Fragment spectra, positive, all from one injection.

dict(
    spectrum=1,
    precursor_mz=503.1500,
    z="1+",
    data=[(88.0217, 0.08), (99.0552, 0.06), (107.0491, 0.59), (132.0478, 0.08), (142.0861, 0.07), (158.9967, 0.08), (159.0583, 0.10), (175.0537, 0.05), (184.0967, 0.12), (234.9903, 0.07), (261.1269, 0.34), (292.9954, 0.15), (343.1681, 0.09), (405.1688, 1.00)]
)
Low-mass fragments fit 142.0861 C7H12NO2+, 107.0491 C7H7O+, 99.0552 C4H7N2O+. No formula scored well. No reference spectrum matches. RT = 1.5 min

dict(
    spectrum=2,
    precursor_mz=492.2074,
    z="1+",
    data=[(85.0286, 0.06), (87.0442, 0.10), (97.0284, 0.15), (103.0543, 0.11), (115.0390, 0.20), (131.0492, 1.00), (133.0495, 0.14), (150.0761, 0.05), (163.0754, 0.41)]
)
Tentatively COc1cc(C=CCO)ccc1OC1OC(COC2OCC(O)(CO)C2O)C(O)C(O)C1O or a related isomer (C21H30O12, [M+NH4]+). Estimated probability 0.52. RT = 1.6 min.
Peaks: 85.0286 C4H5O2+; 87.0442 C4H7O2+; 97.0284 C5H5O2+; 103.0543 C8H7+; 115.0390 C5H7O3+; 131.0492 C9H7O+; 133.0495 C5H9O4+; 150.0761 C5H12NO4+; 163.0754 C10H11O2+
Ranked candidates for C21H30O12 [M+NH4]+: COc1cc(C=CCO)ccc1OC1OC(CO)C(O)C(OC2OCC(O)(CO)C2O)C1O: 6%; COc1cc(C=CCOC2OC(COC3OCC(O)(CO)C3O)C(O)C(O)C2O)ccc1O: 4%; COc1cc(C=CCO)ccc1OC1OC(COC2OCC(O)(CO)C2O)C(O)C(O)C1O: 4%; not listed: 86%

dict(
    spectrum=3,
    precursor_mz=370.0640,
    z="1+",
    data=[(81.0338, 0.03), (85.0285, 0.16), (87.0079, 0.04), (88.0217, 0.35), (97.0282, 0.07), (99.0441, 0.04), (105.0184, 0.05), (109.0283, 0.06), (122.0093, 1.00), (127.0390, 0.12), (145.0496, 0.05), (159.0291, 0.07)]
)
C12H20NO8S2+; most likely C12H19NO8S2 as [M+H]+. No structure assigned. Likely class: Organooxygen compounds. Estimated probability 0.90. RT = 1.6 min.
Peaks: 85.0285 C4H5O2+; 87.0079 C3H3O3+; 88.0217 C3H6NS+; 97.0282 C5H5O2+; 105.0184 C3H5O4+; 109.0283 C6H5O2+; 127.0390 C6H7O3+; 145.0496 C6H9O4+
Ranked candidates for C12H19NO8S2 [M+H]+: CN(C)C(=S)SC1OC(COC(=O)CC(=O)O)C(O)C(O)C1O (in silico): 17%; not listed: 83%

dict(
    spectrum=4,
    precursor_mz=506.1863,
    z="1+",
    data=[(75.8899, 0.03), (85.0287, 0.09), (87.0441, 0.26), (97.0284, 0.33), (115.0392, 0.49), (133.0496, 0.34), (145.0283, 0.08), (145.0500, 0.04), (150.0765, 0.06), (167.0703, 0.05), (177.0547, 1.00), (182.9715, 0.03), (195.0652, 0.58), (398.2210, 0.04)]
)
[M+NH4]+ of C21H28O13; probably COc1cc(C=CC(=O)O)ccc1OC1OC(CO)C(O)C(O)C1OC1OCC(O)(CO)C1O or a near isomer. Estimated probability 0.89. RT = 1.7 min.
Peaks: 85.0287 C4H5O2+; 87.0441 C4H7O2+; 97.0284 C5H5O2+; 115.0392 C5H7O3+; 133.0496 C5H9O4+; 145.0283 C9H5O2+; 150.0765 C5H12NO4+; 167.0703 C9H11O3+; 177.0547 C10H9O3+; 195.0652 C10H11O4+
Ranked candidates for C21H28O13 [M+NH4]+: COc1cc(C=CC(=O)O)ccc1OC1OC(CO)C(O)C(O)C1OC1OCC(O)(CO)C1O: 24%; not listed: 76%

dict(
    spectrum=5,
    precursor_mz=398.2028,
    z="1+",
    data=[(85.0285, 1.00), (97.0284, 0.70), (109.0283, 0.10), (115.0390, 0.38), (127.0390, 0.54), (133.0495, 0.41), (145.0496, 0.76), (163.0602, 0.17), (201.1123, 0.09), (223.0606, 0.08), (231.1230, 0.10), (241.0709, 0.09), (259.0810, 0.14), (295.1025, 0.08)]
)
Tentatively C=C(C)CCOC1OC(COC2OCC(O)C(O)C2O)C(O)C(O)C1O or a related isomer (C16H28O10, [M+NH4]+). Likely class: Fatty Acyls. Estimated probability 0.52. RT = 1.8 min.
Peaks: 85.0285 C4H5O2+; 97.0284 C5H5O2+; 109.0283 C6H5O2+; 115.0390 C5H7O3+; 127.0390 C6H7O3+; 133.0495 C5H9O4+; 145.0496 C6H9O4+; 163.0602 C6H11O5+; 201.1123 C10H17O4+; 231.1230 C11H19O5+; 295.1025 C11H19O9+
Ranked candidates for C16H28O10 [M+NH4]+: C=C(C)CCOC1OC(COC2OCC(O)C(O)C2O)C(O)C(O)C1O: 8%; C=C(C)CCOC1OC(COC2OC(CO)C(O)C2O)C(O)C(O)C1O: 5%; CCC=CCOC1OC(COC2OCC(O)C(O)C2O)C(O)C(O)C1O: 5%; not listed: 82%

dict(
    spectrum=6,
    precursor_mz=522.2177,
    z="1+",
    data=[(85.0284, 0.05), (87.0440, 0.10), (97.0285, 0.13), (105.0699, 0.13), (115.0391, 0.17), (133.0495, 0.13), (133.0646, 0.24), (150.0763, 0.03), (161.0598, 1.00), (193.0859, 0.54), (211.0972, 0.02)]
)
Tentatively COc1cc(C=CCO)cc(OC)c1OC1OC(CO)C(O)C(O)C1OC1OCC(O)(CO)C1O or a related isomer (C22H32O13, [M+NH4]+). Likely class: Organooxygen compounds. Estimated probability 0.53. RT = 1.8 min.
Peaks: 85.0284 C4H5O2+; 87.0440 C4H7O2+; 97.0285 C5H5O2+; 105.0699 C8H9+; 115.0391 C5H7O3+; 133.0495 C5H9O4+; 133.0646 C9H9O+; 161.0598 C10H9O2+; 193.0859 C11H13O3+
Ranked candidates for C22H32O13 [M+NH4]+: Tinosinen, COc1cc(C=CCO)cc(OC)c1OC1OC(CO)C(O)C(OC2OCC(O)(CO)C2O)C1O: 28%; COc1cc(C=CCO)cc(OC)c1OC1OC(CO)C(O)C(O)C1OC1OCC(O)(CO)C1O: 19%; COc1cc(C=CCO)cc(OC2OC(CO)C(O)C(O)C2OC2OCC(O)(CO)C2O)c1OC: 5%; COc1cc(C=CCO)cc(OC)c1OC1OCC(O)(COC2OC(CO)C(O)C(O)C2O)C1O: 5%; COc1cc(C=CCO)cc(OC)c1OC1OC(COC2OCC(O)(CO)C2O)C(O)C(O)C1O: 5%; not listed: 38%

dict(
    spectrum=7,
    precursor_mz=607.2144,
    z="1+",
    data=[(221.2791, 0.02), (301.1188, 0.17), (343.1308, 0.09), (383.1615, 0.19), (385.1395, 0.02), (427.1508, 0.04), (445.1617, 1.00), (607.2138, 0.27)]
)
Mass differences fit C6H10O5 to 445.1617. Ranked ion formulas (unconfirmed): C31H36NaO11+ (score 0.41, explains 83%). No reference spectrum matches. RT = 1.8 min

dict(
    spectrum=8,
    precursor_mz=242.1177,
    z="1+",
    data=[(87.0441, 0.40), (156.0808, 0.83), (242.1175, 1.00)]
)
C15H16NO2+; most likely C15H16NO2 as [M]+. No structure assigned. Likely class: Pyridines and derivatives. Estimated probability 0.88. RT = 1.8 min.
Peaks: 87.0441 C4H7O2+; 156.0808 C11H10N+ loss of C4H6O2; 242.1175 precursor
Ranked candidates for C15H16NO2 [M]+: O=C(O)CCC[n+]1ccc(-c2ccccc2)cc1 (in silico): 22%; not listed: 78%

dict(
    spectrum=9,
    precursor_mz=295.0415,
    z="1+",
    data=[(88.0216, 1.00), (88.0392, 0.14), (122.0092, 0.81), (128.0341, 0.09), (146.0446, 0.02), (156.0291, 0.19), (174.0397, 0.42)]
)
Ion formula probably C9H15N2O5S2+. This ion alone may not settle the call. Estimated probability 0.72. RT = 1.9 min.
Peaks: 88.0216 C3H6NS+; 88.0392 C3H6NO2+; 128.0341 C5H6NO3+; 156.0291 C6H6NO4+

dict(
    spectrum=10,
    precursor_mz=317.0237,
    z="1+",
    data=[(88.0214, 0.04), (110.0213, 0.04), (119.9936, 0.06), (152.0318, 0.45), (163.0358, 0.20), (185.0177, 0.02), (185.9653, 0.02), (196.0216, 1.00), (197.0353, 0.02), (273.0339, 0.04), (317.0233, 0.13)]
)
Ion formula probably C9H14N2NaO5S2+. Likely class: Carboxylic acids and derivatives. Estimated probability 0.73. RT = 1.9 min.
Peaks: 110.0213 C3H5NNaO2+; 152.0318 C5H7NNaO3+; 273.0339 C8H14N2NaO3S2+ loss of CO2; 317.0233 precursor

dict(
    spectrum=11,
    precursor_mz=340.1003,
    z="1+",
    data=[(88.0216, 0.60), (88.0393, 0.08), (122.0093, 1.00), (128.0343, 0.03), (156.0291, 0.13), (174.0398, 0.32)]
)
Low-mass fragments fit 88.0393 C3H6NO2+. Ranked ion formulas (unconfirmed): C11H22N3O5S2+ (score 0.33, explains 100%). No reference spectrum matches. RT = 1.9 min

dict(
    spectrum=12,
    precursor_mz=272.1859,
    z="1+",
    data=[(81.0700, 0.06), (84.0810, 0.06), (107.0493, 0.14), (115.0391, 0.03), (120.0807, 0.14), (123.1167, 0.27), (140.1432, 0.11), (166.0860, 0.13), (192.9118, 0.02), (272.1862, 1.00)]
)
C14H26NO4+; most likely C14H25NO4 as [M+H]+. No structure assigned. Estimated probability 0.81. RT = 1.9 min.
Peaks: 81.0700 C6H9+; 84.0810 C5H10N+; 107.0493 C7H7O+; 115.0391 C5H7O3+; 120.0807 C8H10N+; 123.1167 C9H15+; 140.1432 C9H18N+; 272.1862 precursor
Ranked candidates for C14H25NO4 [M+H]+: CC1(C)CC(OC(=O)CCCC(=O)O)CC(C)(C)N1: 42%; COC(=O)CCC(=O)OC1CC(C)(C)NC(C)(C)C1: 20%; CC(CC(=O)OC1CC(C)(C)NC(C)(C)C1)C(=O)O: 4%; not listed: 34%

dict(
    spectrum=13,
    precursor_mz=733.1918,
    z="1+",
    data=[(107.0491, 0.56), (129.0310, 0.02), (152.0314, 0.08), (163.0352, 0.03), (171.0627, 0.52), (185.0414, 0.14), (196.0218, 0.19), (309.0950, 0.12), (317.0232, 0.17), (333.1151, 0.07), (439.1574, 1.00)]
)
Low-mass fragments fit 107.0491 C7H7O+. Ranked ion formulas (unconfirmed): C27H38N2NaO20+ (score 0.08, explains 96%). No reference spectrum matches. RT = 1.9 min

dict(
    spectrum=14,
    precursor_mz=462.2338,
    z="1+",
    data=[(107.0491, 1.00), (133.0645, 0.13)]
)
Ion formula probably C21H36NO10+. Estimated probability 0.76. RT = 1.9 min.
Peaks: 107.0491 C7H7O+; 133.0645 C9H9O+

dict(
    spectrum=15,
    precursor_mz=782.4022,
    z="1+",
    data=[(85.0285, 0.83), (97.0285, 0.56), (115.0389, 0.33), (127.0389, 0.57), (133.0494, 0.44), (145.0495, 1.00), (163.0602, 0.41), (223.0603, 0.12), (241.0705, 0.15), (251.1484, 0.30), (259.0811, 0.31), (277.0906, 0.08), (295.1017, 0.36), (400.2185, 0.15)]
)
C32H64NO20+; most likely C16H30O10 as [2M+NH4]+. No structure assigned. Likely class: Fatty Acyls. This ion alone may not settle the call. Estimated probability 0.88. RT = 2.0 min.
Peaks: 85.0285 C4H5O2+; 97.0285 C5H5O2+; 115.0389 C5H7O3+; 127.0389 C6H7O3+; 133.0494 C5H9O4+; 145.0495 C6H9O4+; 163.0602 C6H11O5+; 223.0603 C11H11O5+; 241.0705 C11H13O6+; 251.1484 C11H23O6+; 259.0811 C11H15O7+; 277.0906 C11H17O8+; 295.1017 C11H19O9+; 400.2185 C16H34NO10+

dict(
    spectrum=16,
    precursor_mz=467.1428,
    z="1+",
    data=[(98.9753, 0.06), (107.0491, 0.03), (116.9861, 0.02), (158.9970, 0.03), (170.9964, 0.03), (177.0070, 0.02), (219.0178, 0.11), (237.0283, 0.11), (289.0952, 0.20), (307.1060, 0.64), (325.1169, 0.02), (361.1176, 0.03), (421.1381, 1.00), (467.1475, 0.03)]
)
Reads as metal adduct ion. Estimated probability 0.72. RT = 2.0 min

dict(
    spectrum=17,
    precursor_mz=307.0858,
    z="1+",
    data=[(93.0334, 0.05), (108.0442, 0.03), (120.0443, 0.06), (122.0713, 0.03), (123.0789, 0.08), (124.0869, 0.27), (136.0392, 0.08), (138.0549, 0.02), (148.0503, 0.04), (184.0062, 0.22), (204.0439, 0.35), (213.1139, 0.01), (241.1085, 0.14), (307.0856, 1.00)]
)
[M+H]+ of C13H14N4O3S, probably Cc1cc(C)nc(NS(=O)(=O)c2ccc(NC=O)cc2)n1. Likely class: Benzene and substituted derivatives. Estimated probability 0.73. RT = 2.0 min.
Peaks: 93.0334 C6H5O+; 108.0442 C6H6NO+; 120.0443 C7H6NO+ from *c1ccc(NC=O)cc1; 122.0713 C6H8N3+ from *Nc1nc(C)cc(C)n1; 123.0789 C6H9N3+•; 124.0869 C6H10N3+ from *Nc1nc(C)cc(C)n1; 136.0392 C7H6NO2+; 138.0549 C7H8NO2+; 148.0503 C7H6N3O+; 184.0062 C7H6NO3S+ from *S(=O)(=O)c1ccc(NC=O)cc1; 204.0439 C6H10N3O3S+; 241.1085 C13H13N4O+ loss of H2O2S; 307.0856 precursor
Ranked candidates for C13H14N4O3S [M+H]+: Cc1cc(C)nc(NS(=O)(=O)c2ccc(NC=O)cc2)n1: 73%; not listed: 27%

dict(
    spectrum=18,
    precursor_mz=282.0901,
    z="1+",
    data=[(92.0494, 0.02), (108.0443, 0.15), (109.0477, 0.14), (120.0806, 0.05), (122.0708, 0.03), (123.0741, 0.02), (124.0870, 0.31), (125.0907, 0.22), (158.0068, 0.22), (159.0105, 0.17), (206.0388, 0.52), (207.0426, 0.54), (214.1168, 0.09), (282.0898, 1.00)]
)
Low-mass fragments fit 124.0870 C6H10N3+, 122.0708 C6H8N3+, 120.0806 C8H10N+, 108.0443 C6H6NO+. No formula scored well. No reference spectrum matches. RT = 2.0 min

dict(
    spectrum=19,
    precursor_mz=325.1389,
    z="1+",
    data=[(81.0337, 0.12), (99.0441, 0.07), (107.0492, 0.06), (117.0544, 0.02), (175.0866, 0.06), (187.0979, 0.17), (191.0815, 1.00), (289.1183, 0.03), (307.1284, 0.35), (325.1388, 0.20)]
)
Tentatively Quinoxalinedione + 2Methyl +, Cc1cc2[nH]c(=O)c(=O)n(CC(O)C(O)C(O)CO)c2cc1C (C15H20N2O6, [M+H]+). A better scan would help confirm this. Estimated probability 0.57. RT = 2.0 min.
Peaks: 81.0337 C5H5O+; 99.0441 C5H7O2+; 107.0492 C7H7O+; 175.0866 C10H11N2O+; 191.0815 C10H11N2O2+; 307.1284 C15H19N2O5+ loss of H2O; 325.1388 precursor
Ranked candidates for C15H20N2O6 [M+H]+: Quinoxalinedione + 2Methyl +, Cc1cc2[nH]c(=O)c(=O)n(CC(O)C(O)C(O)CO)c2cc1C: 57%; not listed: 43%

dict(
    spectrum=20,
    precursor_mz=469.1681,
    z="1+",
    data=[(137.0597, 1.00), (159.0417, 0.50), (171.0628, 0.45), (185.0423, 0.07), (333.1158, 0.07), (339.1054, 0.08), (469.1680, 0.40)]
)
[M+Na]+ of C20H30O11; probably CCC(C)(O)C(O)C(=O)OCc1ccc(OC2OC(CO)C(O)C(O)C2O)c(OC)c1 or a near isomer. Likely class: Organooxygen compounds. Estimated probability 0.75. RT = 2.0 min.
Peaks: 137.0597 C8H9O2+; 159.0417 C8H8NaO2+; 171.0628 C6H12NaO4+; 185.0423 C6H10NaO5+; 333.1158 C12H22NaO9+; 339.1054 C14H20NaO8+; 469.1680 precursor
Ranked candidates for C20H30O11 [M+Na]+: CCC(C)(O)C(O)C(=O)OCc1ccc(OC2OC(CO)C(O)C(O)C2O)c(OC)c1: 23%; not listed: 77%

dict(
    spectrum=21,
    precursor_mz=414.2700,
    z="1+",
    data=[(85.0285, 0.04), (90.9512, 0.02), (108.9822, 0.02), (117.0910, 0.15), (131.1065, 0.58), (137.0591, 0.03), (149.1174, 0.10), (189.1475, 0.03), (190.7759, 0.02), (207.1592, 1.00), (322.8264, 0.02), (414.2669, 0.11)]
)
Ion formula probably C18H40NO9+. Estimated probability 0.64. RT = 2.1 min.
Peaks: 117.0910 C6H13O2+; 131.1065 C7H15O2+; 149.1174 C7H17O3+; 207.1592 C10H23O4+; 414.2669 precursor

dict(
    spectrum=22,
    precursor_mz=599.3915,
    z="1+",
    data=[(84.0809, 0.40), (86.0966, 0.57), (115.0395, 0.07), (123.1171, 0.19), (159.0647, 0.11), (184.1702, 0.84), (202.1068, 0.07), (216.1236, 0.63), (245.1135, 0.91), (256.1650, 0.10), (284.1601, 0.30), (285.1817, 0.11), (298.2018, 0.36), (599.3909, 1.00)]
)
Low-mass fragments fit 123.1171 C9H15+, 115.0395 C5H7O3+, 86.0966 C5H12N+, 84.0809 C5H10N+. No formula scored well. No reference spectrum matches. RT = 2.1 min

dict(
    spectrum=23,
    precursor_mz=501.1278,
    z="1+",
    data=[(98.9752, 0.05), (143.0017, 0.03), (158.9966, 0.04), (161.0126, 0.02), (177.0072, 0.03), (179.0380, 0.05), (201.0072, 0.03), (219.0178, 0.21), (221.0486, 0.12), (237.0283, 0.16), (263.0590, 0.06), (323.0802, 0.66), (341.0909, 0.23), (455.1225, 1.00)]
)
Mass differences fit CH2O2 to 455.1225. Ranked ion formulas (unconfirmed): C19H25N4O10S+ (score 0.11, explains 100%). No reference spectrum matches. RT = 2.1 min

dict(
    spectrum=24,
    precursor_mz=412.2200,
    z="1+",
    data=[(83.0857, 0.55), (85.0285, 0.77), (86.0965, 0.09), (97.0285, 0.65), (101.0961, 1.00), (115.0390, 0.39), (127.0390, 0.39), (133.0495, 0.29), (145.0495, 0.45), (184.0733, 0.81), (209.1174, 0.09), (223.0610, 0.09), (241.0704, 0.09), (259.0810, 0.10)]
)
Low-mass fragments fit 127.0390 C6H7O3+, 115.0390 C5H7O3+, 101.0961 C6H13O+, 97.0285 C5H5O2+, 86.0965 C5H12N+, 85.0285 C4H5O2+, 83.0857 C6H11+. No formula scored well. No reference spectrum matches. RT = 2.1 min

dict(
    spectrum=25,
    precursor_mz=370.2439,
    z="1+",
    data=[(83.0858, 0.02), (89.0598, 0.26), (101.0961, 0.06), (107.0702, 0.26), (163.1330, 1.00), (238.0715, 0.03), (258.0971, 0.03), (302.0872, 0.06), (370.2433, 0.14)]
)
Ranked ion formulas (unconfirmed): C16H36NO8+ (score 0.76, explains 77%). The first would be C16H32O8 as [M+NH4]+. Under C16H36NO8+: assigned ions: 163.1330 C8H19O3+, 107.0702 C4H11O3+, 101.0961 C6H13O+, 89.0598 C4H9O2+. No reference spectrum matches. RT = 2.2 min

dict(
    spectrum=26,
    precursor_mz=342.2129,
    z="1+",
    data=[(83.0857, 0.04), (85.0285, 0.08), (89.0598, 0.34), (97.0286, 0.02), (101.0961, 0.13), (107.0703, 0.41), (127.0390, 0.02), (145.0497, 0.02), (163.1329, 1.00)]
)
[M+NH4]+ of C14H28O8; probably CCCCOCCOCCOC1OC(CO)C(O)C(O)C1O or a near isomer. Likely class: Organooxygen compounds. Estimated probability 0.74. RT = 2.2 min.
Peaks: 85.0285 C4H5O2+; 89.0598 C4H9O2+; 101.0961 C6H13O+; 107.0703 C4H11O3+; 163.1329 C8H19O3+
Ranked candidates for C14H28O8 [M+NH4]+: CCCCOCCOCCOC1OC(CO)C(O)C(O)C1O: 74%; not listed: 26%

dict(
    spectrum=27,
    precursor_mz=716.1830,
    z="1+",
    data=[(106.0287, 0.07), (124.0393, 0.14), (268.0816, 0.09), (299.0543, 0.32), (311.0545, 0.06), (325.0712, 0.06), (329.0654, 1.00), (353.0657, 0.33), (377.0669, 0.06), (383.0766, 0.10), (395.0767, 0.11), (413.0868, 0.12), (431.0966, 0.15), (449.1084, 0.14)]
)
C33H34NO17+; most likely C33H33NO17 as [M+H]+. No structure assigned. Likely class: Flavonoids. Estimated probability 0.86. RT = 2.2 min.
Peaks: 106.0287 C6H4NO+; 124.0393 C6H6NO2+; 268.0816 C12H14NO6+; 299.0543 C16H11O6+; 311.0545 C17H11O6+; 325.0712 C18H13O6+; 329.0654 C17H13O7+; 353.0657 C19H13O7+; 377.0669 C21H13O7+; 383.0766 C20H15O8+; 395.0767 C21H15O8+; 413.0868 C21H17O9+; 431.0966 C21H19O10+; 449.1084 C21H21O11+

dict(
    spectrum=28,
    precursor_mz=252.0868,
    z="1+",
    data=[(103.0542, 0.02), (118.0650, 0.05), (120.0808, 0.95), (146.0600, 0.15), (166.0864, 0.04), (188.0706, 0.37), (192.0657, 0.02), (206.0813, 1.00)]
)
[M+H]+ of C12H13NO5, probably n-carboxyacetyl-d-phenylalanine, O=C(O)CC(=O)NC(Cc1ccccc1)C(=O)O. Likely class: Carboxylic acids and derivatives. Estimated probability 0.75. RT = 2.2 min.
Peaks: 118.0650 C8H8N+; 120.0808 C8H10N+ phenylalanine immonium; 146.0600 C9H8NO+; 188.0706 C11H10NO2+ loss of CH2O2 + H2O; 206.0813 C11H12NO3+ loss of CH2O2
Ranked candidates for C12H13NO5 [M+H]+: n-carboxyacetyl-d-phenylalanine, O=C(O)CC(=O)NC(Cc1ccccc1)C(=O)O: 75%; not listed: 25%

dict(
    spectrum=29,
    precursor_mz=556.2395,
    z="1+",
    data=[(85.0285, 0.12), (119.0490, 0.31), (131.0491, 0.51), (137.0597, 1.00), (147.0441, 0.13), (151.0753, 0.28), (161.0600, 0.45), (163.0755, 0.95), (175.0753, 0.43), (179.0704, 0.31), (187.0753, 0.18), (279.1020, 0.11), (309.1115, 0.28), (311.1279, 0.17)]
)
Tentatively COc1cc(C(OC2OC(CO)C(O)C(O)C2O)C(CO)Oc2ccc(C=CCO)cc2OC)ccc1O or a related isomer (C26H34O12, [M+NH4]+). Estimated probability 0.53. RT = 2.2 min.
Peaks: 85.0285 C4H5O2+; 119.0490 C8H7O+; 131.0491 C9H7O+; 137.0597 C8H9O2+; 147.0441 C9H7O2+; 151.0753 C9H11O2+; 161.0600 C10H9O2+; 163.0755 C10H11O2+; 175.0753 C11H11O2+; 179.0704 C10H11O3+; 187.0753 C12H11O2+; 279.1020 C18H15O3+
Ranked candidates for C26H34O12 [M+NH4]+: Citrusin A, COc1cc(C=CCO)ccc1OC(CO)C(O)c1ccc(OC2OC(CO)C(O)C(O)C2O)c(OC)c1: 30%; COc1ccc(C(OC2OC(CO)C(O)C(O)C2O)C(CO)Oc2ccc(C=CCO)cc2OC)cc1O: 13%; COc1cc(C(OC2OC(CO)C(O)C(O)C2O)C(CO)Oc2ccc(C=CCO)cc2OC)ccc1O: 11%; COc1cc(C(O)C(CO)Oc2ccc(C=CCOC3OC(CO)C(O)C(O)C3O)cc2OC)ccc1O: 7%; COc1cc(C(O)C(COC2OC(CO)C(O)C(O)C2O)Oc2ccc(C=CCO)cc2OC)ccc1O: 7%; not listed: 32%

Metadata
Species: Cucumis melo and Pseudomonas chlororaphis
Instrument: Q Exactive
Study design: Melon (Cucumis melo) seeds were inoculated with Bacillus and Pseudomonas strains and the roots sampled after 5 days to study promotion of seed germination. Wild-type, biosynthetic and biofilm mutant strains and a triple mutant were compared with uninoculated controls along root positions.
Preparation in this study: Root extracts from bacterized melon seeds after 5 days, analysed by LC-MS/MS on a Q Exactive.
This injection: setting: root position: inicio; strain: 3610; time: 5 days; material: seed root
Study: Bacterized roots 3
